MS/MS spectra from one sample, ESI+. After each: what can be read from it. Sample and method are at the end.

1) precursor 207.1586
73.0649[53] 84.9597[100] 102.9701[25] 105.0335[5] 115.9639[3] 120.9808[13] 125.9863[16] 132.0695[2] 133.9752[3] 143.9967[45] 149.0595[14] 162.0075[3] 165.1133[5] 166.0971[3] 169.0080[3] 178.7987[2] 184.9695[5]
Ion formula probably C10H23O4+. This spectrum alone may not be enough to confirm it. Some main peaks are unassigned, so the spectrum may be mixed. Eluted at 124 s.

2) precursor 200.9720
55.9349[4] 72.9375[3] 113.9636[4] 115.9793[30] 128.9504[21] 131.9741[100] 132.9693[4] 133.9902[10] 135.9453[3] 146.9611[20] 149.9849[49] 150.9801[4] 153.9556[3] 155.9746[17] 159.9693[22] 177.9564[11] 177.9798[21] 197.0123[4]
Reads as inorganic or metal-containing ion. Confidence 0.80. Eluted at 125 s.

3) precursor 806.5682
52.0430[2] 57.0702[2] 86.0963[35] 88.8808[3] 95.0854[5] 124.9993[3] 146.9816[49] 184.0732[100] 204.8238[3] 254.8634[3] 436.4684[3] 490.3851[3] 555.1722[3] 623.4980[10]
Ion formula probably C44H82NNaO8P+. Likely class: Glycerophospholipids. Confidence 0.60. Eluted at 135 s.
Fragment ions: m/z 146.9816 C2H5NaO4P+; m/z 95.0854 C7H11+; m/z 86.0963 C5H12N+

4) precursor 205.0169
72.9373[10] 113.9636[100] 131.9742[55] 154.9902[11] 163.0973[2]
Reads as inorganic or metal-containing ion. Confidence 0.80. Eluted at 134 s.

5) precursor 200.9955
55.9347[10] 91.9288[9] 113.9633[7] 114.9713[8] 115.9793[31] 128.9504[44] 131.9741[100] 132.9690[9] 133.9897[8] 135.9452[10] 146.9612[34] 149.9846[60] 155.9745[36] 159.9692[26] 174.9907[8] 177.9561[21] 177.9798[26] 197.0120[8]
Reads as inorganic or metal-containing ion. Confidence 0.80. Eluted at 120 s.

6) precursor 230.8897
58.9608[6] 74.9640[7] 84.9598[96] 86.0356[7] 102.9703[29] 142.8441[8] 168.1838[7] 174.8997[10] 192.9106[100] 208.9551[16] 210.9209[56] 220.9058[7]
Reads as inorganic or metal-containing ion. Confidence 0.80. Eluted at 17 s.

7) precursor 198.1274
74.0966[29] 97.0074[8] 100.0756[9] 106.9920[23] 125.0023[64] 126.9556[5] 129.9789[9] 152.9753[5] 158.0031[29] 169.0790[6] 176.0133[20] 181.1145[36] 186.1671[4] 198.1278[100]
No formula scored well. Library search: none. Eluted at 126 s.

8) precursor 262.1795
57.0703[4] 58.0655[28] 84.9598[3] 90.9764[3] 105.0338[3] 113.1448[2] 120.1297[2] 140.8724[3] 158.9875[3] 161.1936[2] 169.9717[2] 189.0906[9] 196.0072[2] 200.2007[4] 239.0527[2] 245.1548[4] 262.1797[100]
Tentative formulas, best first: C16H24NO2+ 0.81. Under C16H24NO2+: assigned ions: 189.0906 C12H13O2+, 105.0338 C7H5O+, 58.0655 C3H8N+, 57.0703 C4H9+. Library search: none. Eluted at 125 s.

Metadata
Instrument: Q Exactive
Run type: blank
Method: Kinetex 2.6 um C18
Title: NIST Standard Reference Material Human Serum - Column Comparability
Keywords: GNPS, NIST, Serum, Chromatography
Repository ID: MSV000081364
